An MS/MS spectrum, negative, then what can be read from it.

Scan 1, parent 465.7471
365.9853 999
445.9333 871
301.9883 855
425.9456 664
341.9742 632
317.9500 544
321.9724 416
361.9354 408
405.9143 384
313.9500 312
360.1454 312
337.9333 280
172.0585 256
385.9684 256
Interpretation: Likely inorganic or metal-containing ion. tR 496 s. Collision energy 20.

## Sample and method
Species: Mus musculus
MS platform: ABI Sciex 5500 QTrap
Preparation in this study: Lens homogenized in PBS, chloroform/methanol extraction with NaCl phase separation, dried organic phase reconstituted in chloroform/methanol; reversed-phase C18 LC, negative mode on ABI Sciex 5500 QTrap (EMS with IDA, precursor scans).
Genotype: wild type
Time: embryonic day 18.5
Material: embryonic eye lens
Method: precursor scan 283, negative mode, C18
This injection: chromatography: Reversed phase; Thermo Accucore C18 (100 x 4.6mm, 2um)
Study: Deficiency in glutathione peroxidase 4 (GPX4) results in abnormal lens development and newborn cataract
Accession: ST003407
